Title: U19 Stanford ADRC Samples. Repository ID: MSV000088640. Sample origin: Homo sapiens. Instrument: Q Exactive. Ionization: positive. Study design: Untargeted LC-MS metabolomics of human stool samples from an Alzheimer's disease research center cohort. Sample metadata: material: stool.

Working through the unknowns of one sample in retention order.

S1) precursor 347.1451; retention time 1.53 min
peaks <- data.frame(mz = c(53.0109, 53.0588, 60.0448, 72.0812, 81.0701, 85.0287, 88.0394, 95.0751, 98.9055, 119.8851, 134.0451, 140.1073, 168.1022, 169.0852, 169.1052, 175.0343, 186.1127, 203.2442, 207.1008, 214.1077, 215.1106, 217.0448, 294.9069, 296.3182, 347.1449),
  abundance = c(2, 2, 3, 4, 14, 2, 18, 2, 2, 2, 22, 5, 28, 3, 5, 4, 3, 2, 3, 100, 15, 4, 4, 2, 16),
  ann = c(NA, NA, NA, NA, "C6H9+", NA, "C3H6NO2+", NA, NA, NA, "C4H8NO4+", "C8H14NO+", "C9H14NO2+", NA, NA, NA, NA, NA, NA, "C10H16NO4+", NA, NA, NA, NA, "C14H23N2O8+ precursor"))
Annotation: Tentatively Cyclohexane-1,2-diaminetetraacetic acid, O=C(O)CN(CC(=O)O)C1CCCCC1N(CC(=O)O)CC(=O)O (C14H22N2O8, [M+H]+). Class: Carboxylic acids and derivatives.
Possible structures for C14H22N2O8 [M+H]+ (probability): Cyclohexane-1,2-diaminetetraacetic acid, O=C(O)CN(CC(=O)O)C1CCCCC1N(CC(=O)O)CC(=O)O: 55%; something else: 45%

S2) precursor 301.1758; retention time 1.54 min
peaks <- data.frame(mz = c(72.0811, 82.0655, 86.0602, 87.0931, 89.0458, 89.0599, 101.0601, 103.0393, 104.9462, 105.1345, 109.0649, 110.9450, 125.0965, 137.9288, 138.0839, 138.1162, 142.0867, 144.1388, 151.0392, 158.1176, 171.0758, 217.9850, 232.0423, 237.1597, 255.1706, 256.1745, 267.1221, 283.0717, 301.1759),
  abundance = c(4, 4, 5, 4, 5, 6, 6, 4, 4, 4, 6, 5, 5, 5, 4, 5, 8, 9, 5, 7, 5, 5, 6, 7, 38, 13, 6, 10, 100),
  ann = c("C4H10N+", "C5H8N+", "C4H8NO+", NA, NA, "C4H9O2+", "C5H9O2+", "C4H7O3+", NA, NA, "C7H9O+", NA, "C8H13O+", NA, NA, NA, "C7H12NO2+", "C8H18NO+", "C8H7O3+", "C8H16NO2+", "C7H11N2O3+", NA, NA, "C13H21N2O2+ (CH2O2 + H2O lost)", "C13H23N2O3+ (CH2O2 lost)", NA, NA, NA, "C14H25N2O5+ precursor"))
Annotation: Ion formula probably C14H25N2O5+.

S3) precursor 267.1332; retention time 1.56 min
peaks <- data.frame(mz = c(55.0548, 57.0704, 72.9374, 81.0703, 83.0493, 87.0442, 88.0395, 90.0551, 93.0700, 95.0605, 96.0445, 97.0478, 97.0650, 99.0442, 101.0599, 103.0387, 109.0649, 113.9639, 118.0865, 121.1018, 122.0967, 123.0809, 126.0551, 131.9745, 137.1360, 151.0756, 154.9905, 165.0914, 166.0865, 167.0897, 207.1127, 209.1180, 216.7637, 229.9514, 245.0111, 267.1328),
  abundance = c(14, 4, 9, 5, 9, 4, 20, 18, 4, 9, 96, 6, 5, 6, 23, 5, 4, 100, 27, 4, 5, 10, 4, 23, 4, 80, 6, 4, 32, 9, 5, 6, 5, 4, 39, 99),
  ann = c("C4H7+", "C4H9+", NA, "C6H9+", "C5H7O+", "C4H7O2+", "C3H6NO2+", "C3H8NO2+", "C7H9+", "C5H7N2+", "C5H6NO+", NA, "C6H9O+", "C5H7O2+", "C5H9O2+", "C4H7O3+", NA, NA, "C5H12NO2+", "C9H13+", "C8H12N+", "C8H11O+", "C6H8NO2+", NA, NA, "C9H11O2+", NA, NA, "C9H12NO2+", NA, "C11H15N2O2+ (C2H4O2 lost)", "C12H17O3+ (CH2N2O lost)", NA, NA, NA, "C13H19N2O4+ precursor"))
Annotation: Composition C13H19N2O4+; not identified further.

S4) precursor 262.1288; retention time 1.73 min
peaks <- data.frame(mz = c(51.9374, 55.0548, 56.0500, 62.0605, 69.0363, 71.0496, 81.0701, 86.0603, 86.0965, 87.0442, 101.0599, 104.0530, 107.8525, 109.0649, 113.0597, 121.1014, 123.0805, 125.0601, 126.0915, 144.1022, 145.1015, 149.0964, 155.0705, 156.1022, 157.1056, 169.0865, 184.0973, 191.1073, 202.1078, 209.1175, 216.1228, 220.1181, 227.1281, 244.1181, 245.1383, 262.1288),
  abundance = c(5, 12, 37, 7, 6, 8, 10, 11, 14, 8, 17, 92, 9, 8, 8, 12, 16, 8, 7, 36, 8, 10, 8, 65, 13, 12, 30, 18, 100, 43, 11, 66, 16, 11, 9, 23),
  ann = c(NA, "C4H7+", "C3H6N+", "C2H8NO+", NA, "C4H7O+", "C6H9+", "C4H8NO+", "C5H12N+", "C4H7O2+", "C5H9O2+", NA, NA, "C7H9O+", "C6H9O2+", "C9H13+", "C8H11O+", "C7H9O2+", "C7H12NO+", "C7H14NO2+", NA, "C10H13O+", "C8H11O3+", "C8H14NO2+", NA, "C9H13O3+ (C2H7NO3 lost)", "C9H14NO3+ (C2H6O3 lost)", NA, "C9H16NO4+ (C2H4O2 lost)", NA, "C10H18NO4+ (CH2O2 lost)", "C9H18NO5+ (C2H2O lost)", NA, "C11H18NO5+ (H2O lost)", NA, "C11H20NO6+ precursor"))
Annotation: Ion C11H20NO6+, likely [M+H]+ of C11H19NO6; structure open. Class: Carboxylic acids and derivatives.

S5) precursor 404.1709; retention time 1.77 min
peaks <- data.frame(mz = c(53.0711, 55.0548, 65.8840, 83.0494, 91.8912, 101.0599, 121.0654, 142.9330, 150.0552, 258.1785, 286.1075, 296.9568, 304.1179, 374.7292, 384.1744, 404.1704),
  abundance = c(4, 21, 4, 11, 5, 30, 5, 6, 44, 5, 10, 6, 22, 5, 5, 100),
  ann = c(NA, "C4H7+", NA, "C5H7O+", NA, "C5H9O2+", "C8H9O+", NA, "C8H8NO2+", NA, "C16H16NO4+", NA, "C16H18NO5+", NA, NA, "C21H26NO7+ precursor"))
Annotation: Ion formula probably C21H26NO7+.

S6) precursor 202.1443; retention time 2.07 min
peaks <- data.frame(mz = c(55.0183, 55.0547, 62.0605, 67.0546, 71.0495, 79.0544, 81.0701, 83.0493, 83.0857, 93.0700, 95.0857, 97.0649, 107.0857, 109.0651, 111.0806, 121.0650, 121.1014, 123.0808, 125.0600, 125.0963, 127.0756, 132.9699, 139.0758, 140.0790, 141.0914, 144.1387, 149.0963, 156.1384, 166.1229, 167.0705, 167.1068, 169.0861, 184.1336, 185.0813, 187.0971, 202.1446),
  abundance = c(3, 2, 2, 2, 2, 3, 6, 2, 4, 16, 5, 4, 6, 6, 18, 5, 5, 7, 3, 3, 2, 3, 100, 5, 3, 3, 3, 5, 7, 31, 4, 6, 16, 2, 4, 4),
  ann = c(NA, NA, NA, NA, NA, NA, "C6H9+", NA, "C6H11+", "C7H9+", "C7H11+", NA, "C8H11+ (C2H9NO3 lost)", "C7H9O+ (C3H11NO2 lost)", "C7H11O+ (C3H9NO2 lost)", "C8H9O+ (C2H11NO2 lost)", "C9H13+ (CH7NO3 lost)", "C8H11O+ (C2H9NO2 lost)", NA, NA, NA, NA, "C8H11O2+ (C2H9NO lost)", NA, NA, NA, NA, "C9H18NO+ (CH2O2 lost)", "C10H16NO+ (2 H2O lost)", NA, "C10H15O2+ (H2O + NH3 lost)", NA, "C10H18NO2+ (H2O lost)", NA, NA, "C10H20NO3+ precursor"))
Annotation: Ion C10H20NO3+, likely [M+NH4]+ of C10H16O3; structure open.

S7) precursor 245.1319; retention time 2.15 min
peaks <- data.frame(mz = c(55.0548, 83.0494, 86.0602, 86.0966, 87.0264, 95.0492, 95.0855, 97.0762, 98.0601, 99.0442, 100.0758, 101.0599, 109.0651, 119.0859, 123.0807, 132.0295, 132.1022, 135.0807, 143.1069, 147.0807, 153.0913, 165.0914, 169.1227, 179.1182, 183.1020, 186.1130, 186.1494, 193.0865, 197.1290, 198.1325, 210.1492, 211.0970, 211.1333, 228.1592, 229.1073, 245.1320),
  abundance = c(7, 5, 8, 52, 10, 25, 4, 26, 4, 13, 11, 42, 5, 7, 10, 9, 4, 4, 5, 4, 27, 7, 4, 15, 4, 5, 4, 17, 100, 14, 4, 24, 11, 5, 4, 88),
  ann = c("C4H7+", "C5H7O+", "C4H8NO+", "C5H12N+", "C4H7S+", "C6H7O+", "C7H11+", "C5H9N2+", NA, "C5H7O2+", "C5H10NO+", "C5H9O2+", "C7H9O+", "C9H11+", "C8H11O+", NA, "C6H14NO2+", "C9H11O+", "C8H15O2+", "C10H11O+ (CH10N2OS lost)", "C9H13O2+ (C2H8N2S lost)", "C10H13O2+ (CH8N2S lost)", "C10H17O2+ (CH4N2S lost)", "C10H15N2O+ (CH6OS lost)", NA, NA, NA, NA, "C10H17N2O2+ (CH4S lost)", NA, NA, NA, NA, NA, NA, "C11H21N2O2S+ precursor"))
Annotation: Ion formula probably C11H21N2O2S+.

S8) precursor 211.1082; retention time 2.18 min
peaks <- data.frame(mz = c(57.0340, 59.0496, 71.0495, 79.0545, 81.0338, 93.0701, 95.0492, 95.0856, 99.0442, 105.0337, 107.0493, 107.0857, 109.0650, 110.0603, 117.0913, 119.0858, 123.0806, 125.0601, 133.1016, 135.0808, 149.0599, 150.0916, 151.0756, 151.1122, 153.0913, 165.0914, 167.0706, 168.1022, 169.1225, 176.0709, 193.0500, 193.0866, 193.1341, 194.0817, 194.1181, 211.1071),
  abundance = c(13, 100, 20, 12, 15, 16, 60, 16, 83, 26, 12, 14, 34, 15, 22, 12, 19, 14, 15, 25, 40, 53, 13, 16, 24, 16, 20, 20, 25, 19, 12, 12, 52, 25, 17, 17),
  ann = c("C3H5O+", "C3H7O+", "C4H7O+", "C6H7+", "C5H5O+", "C7H9+", "C6H7O+", "C7H11+", "C5H7O2+", "C7H5O+", "C7H7O+", "C8H11+", "C7H9O+", "C6H8NO+", "C6H13O2+ (C4H2N2O lost)", "C9H11+ (CH4N2O3 lost)", "C8H11O+ (C2H4N2O2 lost)", "C7H9O2+ (C3H6N2O lost)", NA, "C9H11O+ (CH4N2O2 lost)", "C9H9O2+ (CH6N2O lost)", "C9H12NO+ (CH3NO2 lost)", "C9H11O2+ (CH4N2O lost)", NA, "C9H13O2+ (CH2N2O lost)", NA, "C9H11O3+ (CH4N2 lost)", "C9H14NO2+ (HNCO lost)", NA, "C10H10NO2+ (H2O + NH3 lost)", NA, NA, NA, "C10H12NO3+ (NH3 lost)", NA, "C10H15N2O3+ precursor"))
Annotation: Ion C10H15N2O3+, likely [M+H]+ of C10H14N2O3; structure open. A better scan would help confirm this.

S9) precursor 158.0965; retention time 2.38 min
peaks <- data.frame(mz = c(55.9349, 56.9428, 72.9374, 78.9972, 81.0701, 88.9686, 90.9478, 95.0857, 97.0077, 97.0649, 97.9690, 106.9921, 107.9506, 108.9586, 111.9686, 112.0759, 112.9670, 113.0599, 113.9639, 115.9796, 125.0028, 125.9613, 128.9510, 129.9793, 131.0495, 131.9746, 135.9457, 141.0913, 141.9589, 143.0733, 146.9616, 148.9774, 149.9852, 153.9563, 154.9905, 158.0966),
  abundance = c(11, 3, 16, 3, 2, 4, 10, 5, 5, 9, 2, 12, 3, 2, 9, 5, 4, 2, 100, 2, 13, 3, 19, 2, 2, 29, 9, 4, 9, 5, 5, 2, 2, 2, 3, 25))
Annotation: Composition C11H12N+; not identified further. A better scan would help confirm this. Much of the strong signal is not assigned to this ion.

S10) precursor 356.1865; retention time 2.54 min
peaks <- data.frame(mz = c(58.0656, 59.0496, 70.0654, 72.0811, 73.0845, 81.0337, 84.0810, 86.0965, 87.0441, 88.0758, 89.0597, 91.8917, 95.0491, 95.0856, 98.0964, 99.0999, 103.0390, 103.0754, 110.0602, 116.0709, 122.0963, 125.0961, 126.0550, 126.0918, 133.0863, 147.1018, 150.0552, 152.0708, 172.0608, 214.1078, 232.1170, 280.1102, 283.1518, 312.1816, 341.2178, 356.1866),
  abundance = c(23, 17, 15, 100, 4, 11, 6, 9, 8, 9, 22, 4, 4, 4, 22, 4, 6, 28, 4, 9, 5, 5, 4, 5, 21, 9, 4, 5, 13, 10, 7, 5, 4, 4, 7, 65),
  ann = c("C3H8N+", "C3H7O+", "C4H8N+", "C4H10N+", NA, "C5H5O+", "C5H10N+", "C5H12N+", "C4H7O2+", "C4H10NO+", NA, NA, "C6H7O+", NA, "C6H12N+", NA, "C4H7O3+", "C5H11O2+", "C6H8NO+", "C5H10NO2+", "C8H12N+", "C8H13O+", NA, "C7H12NO+", NA, "C7H15O3+", NA, "C8H10NO2+", "C7H10NO4+", "C10H16NO4+", NA, NA, NA, NA, NA, "C21H26NO4+ precursor"))
Annotation: Ion formula probably C21H26NO4+.

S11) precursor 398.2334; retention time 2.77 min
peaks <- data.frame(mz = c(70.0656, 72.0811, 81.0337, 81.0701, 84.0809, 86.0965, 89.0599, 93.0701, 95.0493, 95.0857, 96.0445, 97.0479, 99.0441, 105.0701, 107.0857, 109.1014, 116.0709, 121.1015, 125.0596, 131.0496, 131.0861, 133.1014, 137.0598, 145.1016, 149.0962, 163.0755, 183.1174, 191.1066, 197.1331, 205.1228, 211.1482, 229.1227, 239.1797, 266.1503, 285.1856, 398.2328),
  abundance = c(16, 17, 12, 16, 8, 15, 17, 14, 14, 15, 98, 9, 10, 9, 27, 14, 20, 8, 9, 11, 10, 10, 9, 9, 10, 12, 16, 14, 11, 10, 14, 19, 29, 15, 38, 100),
  ann = c("C4H8N+", "C4H10N+", "C5H5O+", "C6H9+", "C5H10N+", "C5H12N+", NA, "C7H9+", "C6H7O+", "C7H11+", "C5H6NO+", NA, "C5H7O2+", "C8H9+", "C8H11+", "C8H13+", "C5H10NO2+", "C9H13+", "C7H9O2+", "C9H7O+", "C10H11+", "C10H13+", "C8H9O2+", "C11H13+", "C10H13O+", "C10H11O2+", "C14H15+", "C12H15O2+", "C15H17+", "C13H17O2+", "C16H19+", "C15H17O2+", "C18H23+", NA, "C19H25O2+", "C24H32NO4+ precursor"))
Annotation: Ion formula probably C24H32NO4+.

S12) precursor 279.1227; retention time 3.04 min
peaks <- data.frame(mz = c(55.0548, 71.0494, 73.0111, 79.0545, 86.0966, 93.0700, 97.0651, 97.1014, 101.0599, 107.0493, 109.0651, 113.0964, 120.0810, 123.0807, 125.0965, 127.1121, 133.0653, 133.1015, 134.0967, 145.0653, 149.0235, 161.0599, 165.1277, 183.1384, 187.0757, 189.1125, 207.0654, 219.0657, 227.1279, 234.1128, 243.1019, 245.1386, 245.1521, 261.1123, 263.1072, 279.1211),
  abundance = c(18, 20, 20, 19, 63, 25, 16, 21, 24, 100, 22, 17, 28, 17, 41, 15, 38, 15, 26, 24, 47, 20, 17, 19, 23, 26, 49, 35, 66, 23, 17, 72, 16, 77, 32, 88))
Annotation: Neutral losses: H2O to 261.1123, 2 H2O to 243.1019, C6H10O4 to 133.0653. Fragments with one fitting formula: 165.1277 C11H17O+, 134.0967 C9H12N+, 133.1015 C10H13+, 127.1121 C8H15O+, 125.0965 C8H13O+, 123.0807 C8H11O+, 120.0810 C8H10N+, 113.0964 C7H13O+, 109.0651 C7H9O+, 107.0493 C7H7O+, 101.0599 C5H9O2+, 97.1014 C7H13+, 97.0651 C6H9O+, 93.0700 C7H9+, 86.0966 C5H12N+, 79.0545 C6H7+, 71.0494 C4H7O+, 55.0548 C4H7+. Commonly read as 120.0810 (phenylalanine immonium), 86.0966 (leucine or isoleucine immonium), though other structures fit.

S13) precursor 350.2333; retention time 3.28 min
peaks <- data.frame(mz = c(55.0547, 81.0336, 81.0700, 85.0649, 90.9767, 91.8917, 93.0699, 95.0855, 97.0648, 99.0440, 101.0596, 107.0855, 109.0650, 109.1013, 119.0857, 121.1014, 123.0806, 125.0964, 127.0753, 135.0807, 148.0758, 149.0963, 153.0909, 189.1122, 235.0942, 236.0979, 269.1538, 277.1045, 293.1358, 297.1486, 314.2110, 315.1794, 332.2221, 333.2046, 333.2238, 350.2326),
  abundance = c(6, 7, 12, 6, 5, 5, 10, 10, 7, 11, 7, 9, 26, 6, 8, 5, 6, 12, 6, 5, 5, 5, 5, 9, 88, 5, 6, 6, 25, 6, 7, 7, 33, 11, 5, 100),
  ann = c("C4H7+", "C5H5O+", "C6H9+", "C5H9O+", NA, NA, "C7H9+", "C7H11+", "C6H9O+", "C5H7O2+", "C5H9O2+", "C8H11+", "C7H9O+", "C8H13+", "C9H11+", "C9H13+", "C8H11O+", "C8H13O+", "C7H11O2+", "C9H11O+", NA, "C10H13O+", "C9H13O2+", "C9H17O4+", NA, NA, "C18H21O2+ (C2H11NO2 lost)", NA, NA, NA, "C20H28NO2+ (2 H2O lost)", NA, "C20H30NO3+ (H2O lost)", NA, NA, "C20H32NO4+ precursor"))
Annotation: Composition C20H32NO4+; not identified further.

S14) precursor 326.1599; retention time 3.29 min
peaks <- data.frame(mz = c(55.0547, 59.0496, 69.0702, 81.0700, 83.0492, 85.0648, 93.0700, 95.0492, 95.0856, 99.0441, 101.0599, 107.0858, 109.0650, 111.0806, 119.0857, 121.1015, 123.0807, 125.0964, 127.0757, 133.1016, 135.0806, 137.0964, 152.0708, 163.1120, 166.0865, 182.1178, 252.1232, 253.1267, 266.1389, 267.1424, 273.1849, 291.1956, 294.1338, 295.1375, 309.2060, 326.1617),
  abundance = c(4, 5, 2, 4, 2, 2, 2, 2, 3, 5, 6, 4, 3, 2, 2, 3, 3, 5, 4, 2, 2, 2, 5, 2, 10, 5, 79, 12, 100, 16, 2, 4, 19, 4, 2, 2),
  ann = c(NA, "C3H7O+", NA, "C6H9+", NA, NA, NA, NA, NA, "C5H7O2+", "C5H9O2+", "C8H11+", NA, NA, NA, NA, NA, "C8H13O+", NA, NA, NA, NA, "C8H10NO2+", NA, "C9H12NO2+", "C10H16NO2+", "C13H18NO4+ (C3H6O2 lost)", NA, "C14H20NO4+ (C2H4O2 lost)", NA, NA, NA, "C15H20NO5+ (CH4O lost)", NA, NA, "C16H24NO6+ precursor"))
Annotation: Ion formula probably C16H24NO6+.

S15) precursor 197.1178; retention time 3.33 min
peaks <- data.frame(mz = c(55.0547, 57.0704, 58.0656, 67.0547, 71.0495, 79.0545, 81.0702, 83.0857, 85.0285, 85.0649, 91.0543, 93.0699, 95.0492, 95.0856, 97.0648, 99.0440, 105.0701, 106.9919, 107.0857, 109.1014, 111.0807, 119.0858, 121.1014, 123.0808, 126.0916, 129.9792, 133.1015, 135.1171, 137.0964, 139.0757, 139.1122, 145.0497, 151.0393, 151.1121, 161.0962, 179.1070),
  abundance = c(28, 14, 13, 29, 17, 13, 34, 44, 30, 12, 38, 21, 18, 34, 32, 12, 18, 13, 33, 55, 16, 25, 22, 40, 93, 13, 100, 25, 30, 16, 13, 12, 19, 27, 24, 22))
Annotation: Neutral losses: 2 H2O to 161.0962, CH2O2 to 151.1121, C2H4O2 to 137.0964, CH2O2 + H2O to 133.1015. Fragments with one fitting formula: 151.1121 C10H15O+, 139.1122 C9H15O+, 137.0964 C9H13O+, 135.1171 C10H15+, 133.1015 C10H13+, 126.0916 C7H12NO+, 123.0808 C8H11O+, 121.1014 C9H13+, 119.0858 C9H11+, 111.0807 C7H11O+, 109.1014 C8H13+, 107.0857 C8H11+, 105.0701 C8H9+, 95.0856 C7H11+, 95.0492 C6H7O+, 93.0699 C7H9+, 91.0543 C7H7+, 85.0649 C5H9O+, 85.0285 C4H5O2+, 83.0857 C6H11+, 81.0702 C6H9+, 79.0545 C6H7+, 71.0495 C4H7O+, 67.0547 C5H7+, 58.0656 C3H8N+, 57.0704 C4H9+, 55.0547 C4H7+. Commonly read as 91.0543 (benzyl or tropylium), though other structures fit.

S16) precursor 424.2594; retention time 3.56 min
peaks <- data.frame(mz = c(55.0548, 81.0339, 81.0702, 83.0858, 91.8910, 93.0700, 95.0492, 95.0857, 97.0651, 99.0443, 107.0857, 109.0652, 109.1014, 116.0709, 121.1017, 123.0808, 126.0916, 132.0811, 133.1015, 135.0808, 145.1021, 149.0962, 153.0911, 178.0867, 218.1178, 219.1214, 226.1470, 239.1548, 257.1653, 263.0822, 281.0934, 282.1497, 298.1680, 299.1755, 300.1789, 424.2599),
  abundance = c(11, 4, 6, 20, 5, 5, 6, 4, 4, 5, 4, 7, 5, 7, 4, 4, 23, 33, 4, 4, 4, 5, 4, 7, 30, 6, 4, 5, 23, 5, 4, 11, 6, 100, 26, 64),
  ann = c("C4H7+", "C5H5O+", "C6H9+", "C6H11+", NA, "C7H9+", "C6H7O+", "C7H11+", NA, "C5H7O2+", "C8H11+", "C7H9O+", "C8H13+", "C5H10NO2+", "C9H13+", NA, "C7H12NO+", "C9H10N+", "C10H13+", "C9H11O+", NA, "C10H13O+", "C9H13O2+", "C10H12NO2+", "C13H16NO2+", NA, NA, "C16H19N2+", "C16H21N2O+", NA, "C16H13N2O3+", "C18H20NO2+", NA, "C18H23N2O2+", NA, "C25H34N3O3+ precursor"))
Annotation: Ion formula probably C25H34N3O3+.
